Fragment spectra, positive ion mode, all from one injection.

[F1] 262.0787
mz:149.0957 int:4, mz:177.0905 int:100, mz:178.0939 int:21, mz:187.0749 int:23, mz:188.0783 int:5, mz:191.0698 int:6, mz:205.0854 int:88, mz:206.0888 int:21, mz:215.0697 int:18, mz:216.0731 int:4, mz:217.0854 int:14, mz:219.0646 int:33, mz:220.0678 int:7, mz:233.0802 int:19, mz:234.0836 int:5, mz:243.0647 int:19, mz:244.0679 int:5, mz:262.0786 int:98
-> Ion formula probably C14H13O5+. What was isolated is the M+1 isotope of that ion. tR 295 s.

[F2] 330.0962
mz:81.0697 int:5 C6H9+, mz:85.1009 int:5, mz:95.0853 int:5 C7H11+, mz:109.1010 int:7, mz:113.0958 int:6, mz:121.1009 int:5, mz:243.0645 int:16 C14H11O4+ loss of C3H5NO2, mz:266.2472 int:34, mz:271.0593 int:26 C15H11O5+ loss of C2H5NO, mz:284.2577 int:30, mz:288.0859 int:100 C15H14NO5+ loss of C2H2O, mz:289.0946 int:8, mz:312.0862 int:5 C17H14NO5+ loss of H2O, mz:312.2526 int:8, mz:313.0689 int:7 C17H13O6+ loss of NH3, mz:330.0969 int:36 C17H16NO6+ precursor
-> Likely formula C17H15NO6 ([M+H]+, ion C17H16NO6+). tR 301 s.

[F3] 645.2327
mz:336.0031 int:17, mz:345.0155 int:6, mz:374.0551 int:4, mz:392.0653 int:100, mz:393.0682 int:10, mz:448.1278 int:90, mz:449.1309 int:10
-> Ion formula probably C33H39O13+. What was isolated is the M+2 isotope of that ion. tR 297 s.

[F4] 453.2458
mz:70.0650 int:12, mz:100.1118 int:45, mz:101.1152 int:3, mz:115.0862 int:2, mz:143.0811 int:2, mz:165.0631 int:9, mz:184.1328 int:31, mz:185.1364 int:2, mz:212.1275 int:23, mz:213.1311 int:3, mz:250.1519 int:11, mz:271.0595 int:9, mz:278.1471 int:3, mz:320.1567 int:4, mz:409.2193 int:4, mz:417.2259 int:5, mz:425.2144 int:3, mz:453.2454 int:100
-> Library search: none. No formula scored well. Neutral losses: 2 H2O to 417.2259. Small ions: 100.1118 C6H14N+, 70.0650 C4H8N+. Possible markers: 70.0650 (proline immonium). tR 296 s.

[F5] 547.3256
mz:81.0697 int:11 C6H9+, mz:85.0282 int:11 C4H5O2+, mz:95.0853 int:15 C7H11+, mz:107.0852 int:16 C8H11+, mz:109.1009 int:12 C8H13+, mz:119.0853 int:11 C9H11+, mz:121.1008 int:14 C9H13+, mz:133.1009 int:10 C10H13+, mz:135.1165 int:17 C10H15+, mz:147.1164 int:13 C11H15+, mz:149.1321 int:10 C11H17+, mz:201.1631 int:10 C15H21+, mz:215.1787 int:10 C16H23+, mz:231.1373 int:9 C15H19O2+, mz:349.2513 int:14 C25H33O+, mz:367.2620 int:39 C25H35O2+, mz:385.2725 int:100 C25H37O3+, mz:386.2761 int:14
-> Likely formula C31H46O8 ([M+H]+, ion C31H47O8+). tR 296 s.

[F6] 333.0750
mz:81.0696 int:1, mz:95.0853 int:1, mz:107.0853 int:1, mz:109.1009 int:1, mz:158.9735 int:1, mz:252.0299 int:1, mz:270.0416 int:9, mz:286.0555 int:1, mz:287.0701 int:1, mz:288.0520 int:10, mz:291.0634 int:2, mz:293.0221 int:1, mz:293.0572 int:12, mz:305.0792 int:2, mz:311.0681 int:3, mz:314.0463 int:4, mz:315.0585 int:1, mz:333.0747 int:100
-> Ion formula probably C20H13O5+. This scan alone may not settle the call. tR 299 s.

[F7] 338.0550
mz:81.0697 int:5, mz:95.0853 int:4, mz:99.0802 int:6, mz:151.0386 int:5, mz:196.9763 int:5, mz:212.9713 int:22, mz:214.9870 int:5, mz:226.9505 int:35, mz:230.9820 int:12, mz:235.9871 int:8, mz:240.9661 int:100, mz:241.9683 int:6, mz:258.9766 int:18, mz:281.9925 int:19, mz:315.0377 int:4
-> Reads as inorganic or metal-containing ion. tR 303 s.

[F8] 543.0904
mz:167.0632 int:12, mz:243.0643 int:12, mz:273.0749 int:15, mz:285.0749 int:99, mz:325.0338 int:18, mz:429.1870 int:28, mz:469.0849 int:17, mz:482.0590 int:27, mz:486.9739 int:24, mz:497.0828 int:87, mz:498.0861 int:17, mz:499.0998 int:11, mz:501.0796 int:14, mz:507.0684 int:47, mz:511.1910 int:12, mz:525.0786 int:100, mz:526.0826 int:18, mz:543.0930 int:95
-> Likely formula C29H18O11 ([M+H]+, ion C29H19O11+). tR 299 s.

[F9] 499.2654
mz:121.0645 int:6 C8H9O+, mz:151.0724 int:4 C7H12NaO2+, mz:173.0569 int:4 C9H10NaO2+, mz:190.0492 int:3, mz:213.0541 int:3 C13H9O3+, mz:233.0779 int:34 C11H14NaO4+, mz:234.0850 int:8 C11H15NaO4+•, mz:271.0595 int:4 C15H11O5+, mz:273.0752 int:22 C15H13O5+, mz:289.0702 int:3 C15H13O6+, mz:315.1559 int:4 C17H24NaO4+, mz:343.1504 int:6 C18H24NaO5+, mz:344.1562 int:3, mz:453.0941 int:3, mz:471.1061 int:3, mz:481.0842 int:3, mz:481.2526 int:3, mz:499.2644 int:100 C27H40NaO7+ precursor
-> Ion formula probably C27H40NaO7+. tR 301 s.

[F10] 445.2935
mz:85.0646 int:17 C5H9O+, mz:97.0646 int:16 C6H9O+, mz:113.0594 int:21 C6H9O2+, mz:267.1736 int:60 C19H23O+, mz:269.1892 int:23 C19H25O+, mz:285.1841 int:23 C19H25O2+, mz:297.2202 int:23 C21H29O+, mz:326.0467 int:26, mz:339.2303 int:16 C23H31O2+, mz:370.0365 int:26, mz:381.0529 int:25, mz:390.0699 int:43, mz:391.2617 int:31 C27H35O2+ loss of 3 H2O, mz:409.2722 int:65 C27H37O3+ loss of 2 H2O, mz:427.0573 int:100, mz:427.2826 int:41 C27H39O4+ loss of H2O, mz:428.0610 int:19, mz:445.2924 int:97 C27H41O5+ precursor
-> Likely formula C27H40O5 ([M+H]+, ion C27H41O5+). tR 299 s.

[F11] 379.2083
mz:95.0488 int:1 C6H7O+, mz:109.1009 int:1 C8H13+, mz:119.0852 int:1 C9H11+, mz:121.1008 int:1 C9H13+, mz:123.0437 int:2 C7H7O2+, mz:155.0699 int:1 C8H11O3+, mz:187.1475 int:1 C14H19+, mz:189.1634 int:1 C14H21+, mz:318.0511 int:1, mz:333.0742 int:1, mz:343.0452 int:3, mz:343.2258 int:1, mz:344.0398 int:1, mz:361.0560 int:1, mz:361.1973 int:11 C19H30NaO5+ loss of H2O, mz:361.2362 int:1, mz:362.2006 int:2, mz:379.2076 int:100 C19H32NaO6+ precursor
-> Ion formula probably C19H32NaO6+. tR 294 s.

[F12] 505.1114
mz:137.0595 int:8 C8H9O2+, mz:141.0179 int:15 C6H5O4+, mz:146.0597 int:10, mz:151.0386 int:87 C8H7O3+, mz:172.0388 int:10, mz:190.0491 int:20, mz:191.0526 int:17, mz:191.0698 int:35 C11H11O3+, mz:247.0594 int:100 C13H11O5+, mz:259.0595 int:26 C14H11O5+, mz:271.0591 int:12 C15H11O5+, mz:285.0748 int:9 C16H13O5+, mz:311.0539 int:19 C17H11O6+, mz:463.1010 int:30 C25H19O9+ loss of C2H2O, mz:486.2744 int:56, mz:487.1008 int:17 C27H19O9+ loss of H2O, mz:487.2758 int:11, mz:505.1104 int:66 C27H21O10+ precursor
-> Ion formula probably C27H21O10+. tR 298 s.

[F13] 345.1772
mz:81.0697 int:3 C6H9+, mz:95.0489 int:4 C6H7O+, mz:95.0853 int:3 C7H11+, mz:121.0644 int:3 C8H9O+, mz:121.1008 int:3 C9H13+, mz:123.0437 int:5 C7H7O2+, mz:141.0542 int:3 C7H9O3+, mz:145.1008 int:5 C11H13+, mz:147.1163 int:6 C11H15+, mz:159.1162 int:3 C12H15+, mz:178.0834 int:58 C8H13NNaO2+, mz:179.0867 int:3, mz:187.1477 int:4 C14H19+, mz:286.2367 int:3, mz:309.1810 int:3 C16H25N2O4+ loss of CHNa, mz:327.1950 int:5, mz:328.0627 int:33, mz:345.1760 int:100 C17H26N2NaO4+ precursor
-> Ion formula probably C17H26N2NaO4+. Another ion of the same compound would help confirm this. tR 299 s.

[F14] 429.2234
mz:72.0807 int:15, mz:85.0646 int:4 C5H9O+, mz:182.0784 int:16, mz:205.0467 int:13 C9H10NaO4+, mz:214.1069 int:7, mz:218.1171 int:4, mz:247.1662 int:69 C14H24NaO2+, mz:248.1698 int:6, mz:269.1893 int:7 C19H25O+, mz:287.1997 int:4 C19H27O2+, mz:312.1695 int:6, mz:364.9497 int:10, mz:382.9605 int:17, mz:387.9657 int:14, mz:411.2866 int:6, mz:412.2850 int:5, mz:415.0312 int:5, mz:429.2234 int:100 C23H34NaO6+ precursor
-> Likely formula C23H34O6 ([M+Na]+, ion C23H34NaO6+). tR 300 s.

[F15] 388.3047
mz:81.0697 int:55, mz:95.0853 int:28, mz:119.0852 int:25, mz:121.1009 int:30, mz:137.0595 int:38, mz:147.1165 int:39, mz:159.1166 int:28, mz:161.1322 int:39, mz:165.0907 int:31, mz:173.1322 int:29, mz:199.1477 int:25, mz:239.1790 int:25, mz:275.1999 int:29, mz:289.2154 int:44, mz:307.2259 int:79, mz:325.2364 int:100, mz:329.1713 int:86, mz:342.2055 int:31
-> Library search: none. No formula scored well. Small ions: 173.1322 C13H17+, 165.0907 C10H13O2+, 161.1322 C12H17+, 159.1166 C12H15+, 147.1165 C11H15+, 137.0595 C8H9O2+, 121.1009 C9H13+, 119.0852 C9H11+, 95.0853 C7H11+, 81.0697 C6H9+. tR 297 s.

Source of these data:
Organism or sample type: Alternaria
Instrument: Q Exactive
Preparation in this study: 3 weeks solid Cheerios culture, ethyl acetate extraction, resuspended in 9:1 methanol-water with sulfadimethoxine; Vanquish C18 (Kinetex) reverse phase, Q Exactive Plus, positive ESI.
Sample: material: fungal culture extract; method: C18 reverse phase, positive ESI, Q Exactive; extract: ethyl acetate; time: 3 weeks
Project: Chemical and Genetic Fungal Diversity
Accession: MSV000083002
